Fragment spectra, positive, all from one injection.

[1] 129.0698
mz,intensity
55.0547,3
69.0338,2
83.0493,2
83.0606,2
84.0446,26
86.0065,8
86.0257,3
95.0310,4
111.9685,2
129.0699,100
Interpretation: Tentative composition C10H9+. tR 4.4 min.

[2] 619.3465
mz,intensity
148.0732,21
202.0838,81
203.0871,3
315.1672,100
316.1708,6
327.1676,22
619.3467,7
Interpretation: Likely Stercobilinogen, CCC1C(=O)NC(Cc2[nH]c(Cc3[nH]c(CC4NC(=O)C(C)C4CC)c(C)c3CCC(=O)O)c(CCC(=O)O)c2C)C1C (C33H48N4O6, [M+Na]+). (p = 0.77). tR 4.5 min.
Peaks: 619.3467 = precursor; 202.0838 = C10H13NNaO2+; 148.0732 = C7H11NNaO+
Candidates for C33H48N4O6 [M+Na]+, with the chance of each: Stercobilinogen, CCC1C(=O)NC(Cc2[nH]c(Cc3[nH]c(CC4NC(=O)C(C)C4CC)c(C)c3CCC(=O)O)c(CCC(=O)O)c2C)C1C, p=77%; something else, p=23%

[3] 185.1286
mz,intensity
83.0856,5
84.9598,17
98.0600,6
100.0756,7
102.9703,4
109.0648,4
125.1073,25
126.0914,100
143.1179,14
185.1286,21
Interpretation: Ion C9H17N2O2+, likely [M+H]+ of C9H16N2O2; structure open. (p = 0.87). tR 4.4 min.
Peaks: 185.1286 = precursor; 143.1179 = C7H15N2O+ (C2H2O lost); 126.0914 = C7H12NO+ (C2H5NO lost); 125.1073 = C7H13N2+ (C2H4O2 lost); 100.0756 = C5H10NO+ (C4H7NO lost); 98.0600 = C5H8NO+ (C4H9NO lost); 83.0856 = C6H11+
Candidates for C9H16N2O2 [M+H]+, with the chance of each: N-[3-(2-oxopyrrolidin-1-yl)propyl]acetamide, CC(=O)NCCCN1CCCC1=O, p=51%; something else, p=49%

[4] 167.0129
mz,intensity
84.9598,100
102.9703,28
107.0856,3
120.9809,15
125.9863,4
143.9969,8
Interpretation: Likely inorganic or metal-containing ion. (p = 0.80). tR 4.5 min.

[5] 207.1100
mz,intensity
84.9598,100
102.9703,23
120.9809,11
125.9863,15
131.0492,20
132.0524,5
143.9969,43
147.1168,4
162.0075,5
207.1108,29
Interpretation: Tentative composition C9H16N2NaO2+. This ion alone may not settle the call. Some main peaks are unassigned, so the spectrum may be mixed. tR 4.5 min.

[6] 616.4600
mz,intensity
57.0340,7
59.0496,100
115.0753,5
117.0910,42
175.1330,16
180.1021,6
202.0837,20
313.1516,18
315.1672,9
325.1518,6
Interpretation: Tentatively PPG (10), CC(O)COC(C)COC(C)COC(C)COC(C)COC(C)COC(C)COC(C)COC(C)COC(C)CO (C30H62O11, [M+NH4]+). Class: Organooxygen compounds. (p = 0.65). tR 4.5 min.
Peaks: 180.1021 = C10H14NO2+; 175.1330 = C9H19O3+; 117.0910 = C6H13O2+; 115.0753 = C6H11O2+; 59.0496 = C3H7O+; 57.0340 = C3H5O+
Candidates for C30H62O11 [M+NH4]+, with the chance of each: PPG (10), CC(O)COC(C)COC(C)COC(C)COC(C)COC(C)COC(C)COC(C)COC(C)COC(C)CO, p=65%; CC(O)COC(C)COC(C)COC(C)COC(C)COCC(C)OCC(C)OCC(C)OCC(C)OCC(C)O, p=9%; something else, p=26%

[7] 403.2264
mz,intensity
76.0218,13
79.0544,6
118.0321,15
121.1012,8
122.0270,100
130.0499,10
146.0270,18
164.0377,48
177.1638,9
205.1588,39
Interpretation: Tentative composition C19H35N2O5S+. This ion alone may not settle the call. (p = 0.78). tR 4.5 min.
Peaks: 205.1588 = C14H21O+; 177.1638 = C13H21+; 164.0377 = C5H10NO3S+; 146.0270 = C5H8NO2S+; 130.0499 = C5H8NO3+; 122.0270 = C3H8NO2S+; 121.1012 = C9H13+; 118.0321 = C4H8NOS+; 79.0544 = C6H7+; 76.0218 = C2H6NS+

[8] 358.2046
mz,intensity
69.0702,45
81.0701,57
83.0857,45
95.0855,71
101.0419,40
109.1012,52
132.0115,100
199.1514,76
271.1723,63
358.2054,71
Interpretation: Tentative composition C18H32NO4S+. (p = 0.83). tR 4.4 min.
Peaks: 358.2054 = precursor; 271.1723 = C15H27O2S+ (C3H5NO2 lost); 199.1514 = C12H23S+; 132.0115 = C4H6NO2S+; 109.1012 = C8H13+; 101.0419 = C5H9S+; 95.0855 = C7H11+; 83.0857 = C6H11+; 81.0701 = C6H9+; 69.0702 = C5H9+

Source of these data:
Organism or sample type: Homo sapiens
Mass spectrometer: Q Exactive
Preparation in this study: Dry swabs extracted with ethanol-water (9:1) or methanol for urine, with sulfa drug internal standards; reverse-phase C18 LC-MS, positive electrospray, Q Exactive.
Clinical group: healthy
Extract: methanol
Method: C18 positive ESI, Q Exactive
Material: urine
Title: Amerindians UrbanizationGradient
Repository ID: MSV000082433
